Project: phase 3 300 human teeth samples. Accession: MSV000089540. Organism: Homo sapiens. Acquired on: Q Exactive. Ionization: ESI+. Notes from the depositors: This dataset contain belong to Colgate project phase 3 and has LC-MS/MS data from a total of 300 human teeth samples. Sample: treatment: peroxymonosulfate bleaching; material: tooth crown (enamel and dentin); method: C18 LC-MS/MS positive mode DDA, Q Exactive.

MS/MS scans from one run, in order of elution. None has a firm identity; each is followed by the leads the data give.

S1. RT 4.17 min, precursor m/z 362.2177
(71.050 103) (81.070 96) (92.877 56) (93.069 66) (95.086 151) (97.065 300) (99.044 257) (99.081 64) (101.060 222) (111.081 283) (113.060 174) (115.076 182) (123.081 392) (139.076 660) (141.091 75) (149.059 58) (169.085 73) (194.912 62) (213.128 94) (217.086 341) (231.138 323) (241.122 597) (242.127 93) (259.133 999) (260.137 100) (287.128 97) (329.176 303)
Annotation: Best ion formula, uncertain: C17H32NO7+. A better scan would help confirm this. (p = 0.75).
Assigned peaks: 71.050 = C4H7O+; 81.070 = C6H9+; 93.069 = C7H9+; 95.086 = C7H11+; 97.065 = C6H9O+; 99.044 = C5H7O2+; 99.081 = C6H11O+; 101.060 = C5H9O2+; 111.081 = C7H11O+; 113.060 = C6H9O2+; 115.076 = C6H11O2+; 139.076 = C8H11O2+; 141.091 = C8H13O2+; 149.059 = C9H9O2+; 169.085 = C9H13O3+ loss of C8H19NO4; 213.128 = C15H17O+ loss of C2H15NO6; 231.138 = C15H19O2+ loss of C2H13NO5; 259.133 = C16H19O3+ loss of CH13NO4

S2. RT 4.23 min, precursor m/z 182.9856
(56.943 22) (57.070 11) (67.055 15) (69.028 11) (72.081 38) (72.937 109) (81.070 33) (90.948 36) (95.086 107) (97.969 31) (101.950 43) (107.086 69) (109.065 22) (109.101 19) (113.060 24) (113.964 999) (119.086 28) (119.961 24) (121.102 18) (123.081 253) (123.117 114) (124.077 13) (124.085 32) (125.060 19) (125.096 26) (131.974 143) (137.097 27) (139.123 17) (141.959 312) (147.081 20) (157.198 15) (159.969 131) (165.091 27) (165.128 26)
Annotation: Probably not a sample metabolite as such: iron adduct ion, FeC5H7N2O2+. (p = 0.75)

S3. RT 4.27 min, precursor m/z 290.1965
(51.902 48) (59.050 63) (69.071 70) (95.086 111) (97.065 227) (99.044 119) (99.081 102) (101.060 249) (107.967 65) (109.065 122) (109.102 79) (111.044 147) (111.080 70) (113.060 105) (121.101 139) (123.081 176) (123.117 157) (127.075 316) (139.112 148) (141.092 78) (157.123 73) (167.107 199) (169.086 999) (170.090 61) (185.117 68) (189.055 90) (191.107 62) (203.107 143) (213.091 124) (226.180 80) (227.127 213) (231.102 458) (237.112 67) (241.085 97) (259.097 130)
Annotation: C14H28NO5+; most likely C14H24O5 as [M+NH4]+. No structure assigned.

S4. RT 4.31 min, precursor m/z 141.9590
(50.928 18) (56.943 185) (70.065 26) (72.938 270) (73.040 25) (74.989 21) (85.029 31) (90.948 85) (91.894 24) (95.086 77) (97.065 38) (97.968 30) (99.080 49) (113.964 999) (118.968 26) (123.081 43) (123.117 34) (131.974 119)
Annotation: Probably not a sample metabolite as such: iron adduct ion, FeC3H4NO2+. (p = 0.97)

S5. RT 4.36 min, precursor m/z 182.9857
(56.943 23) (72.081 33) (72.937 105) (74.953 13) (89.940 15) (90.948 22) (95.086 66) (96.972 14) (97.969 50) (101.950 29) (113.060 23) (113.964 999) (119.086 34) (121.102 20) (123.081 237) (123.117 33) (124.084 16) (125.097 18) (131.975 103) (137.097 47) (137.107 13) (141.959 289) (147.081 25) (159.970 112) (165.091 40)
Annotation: Likely inorganic or metal-containing ion. (p = 0.80)

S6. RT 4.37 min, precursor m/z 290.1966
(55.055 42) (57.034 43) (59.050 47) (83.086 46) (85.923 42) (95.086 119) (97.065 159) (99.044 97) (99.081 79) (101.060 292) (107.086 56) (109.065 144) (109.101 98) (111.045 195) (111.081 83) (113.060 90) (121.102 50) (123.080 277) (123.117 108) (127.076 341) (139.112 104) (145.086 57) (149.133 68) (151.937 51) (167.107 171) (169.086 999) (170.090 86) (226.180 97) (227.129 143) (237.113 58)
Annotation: C14H28NO5+; most likely C14H24O5 as [M+NH4]+. No structure assigned. (p = 0.90).
Assigned peaks: 55.055 = C4H7+; 57.034 = C3H5O+; 59.050 = C3H7O+; 83.086 = C6H11+; 95.086 = C7H11+ loss of C7H17NO5; 97.065 = C6H9O+ loss of C8H19NO4; 99.044 = C5H7O2+ loss of C9H21NO3; 99.081 = C6H11O+ loss of C8H17NO4; 101.060 = C5H9O2+ loss of C9H19NO3; 107.086 = C8H11+ loss of C6H17NO5; 109.065 = C7H9O+ loss of C7H19NO4; 109.101 = C8H13+ loss of C6H15NO5; 111.045 = C6H7O2+ loss of C8H21NO3; 111.081 = C7H11O+ loss of C7H17NO4; 113.060 = C6H9O2+ loss of C8H19NO3; 121.102 = C9H13+ loss of C5H15NO5; 123.117 = C9H15+ loss of C5H13NO5; 127.076 = C7H11O2+ loss of C7H17NO3; 139.112 = C9H15O+ loss of C5H13NO4; 145.086 = C7H13O3+ loss of C7H15NO2; 149.133 = C11H17+ loss of C3H11NO5; 226.180 = C13H24NO2+ loss of CH2O2 + H2O; 227.129 = C12H19O4+ loss of C2H9NO

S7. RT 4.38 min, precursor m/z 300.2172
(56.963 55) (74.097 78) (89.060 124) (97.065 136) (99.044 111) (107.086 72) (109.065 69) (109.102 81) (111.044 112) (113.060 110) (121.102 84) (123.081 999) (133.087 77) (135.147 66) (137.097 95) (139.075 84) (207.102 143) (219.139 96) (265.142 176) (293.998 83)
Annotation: Best ion formula, uncertain: C16H30NO4+. (p = 0.85).
Assigned peaks: 97.065 = C6H9O+; 99.044 = C5H7O2+; 107.086 = C8H11+ loss of C8H19NO4; 109.065 = C7H9O+ loss of C9H21NO3; 109.102 = C8H13+ loss of C8H17NO4; 111.044 = C6H7O2+ loss of C10H23NO2; 113.060 = C6H9O2+ loss of C10H21NO2; 121.102 = C9H13+ loss of C7H17NO4; 137.097 = C9H13O+ loss of C7H17NO3; 139.075 = C8H11O2+ loss of C8H19NO2; 219.139 = C14H19O2+ loss of C2H11NO2

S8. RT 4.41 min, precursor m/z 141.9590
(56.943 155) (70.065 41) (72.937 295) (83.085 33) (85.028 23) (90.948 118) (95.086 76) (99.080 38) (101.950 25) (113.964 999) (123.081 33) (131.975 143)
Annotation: Likely inorganic or metal-containing ion. (p = 0.80)
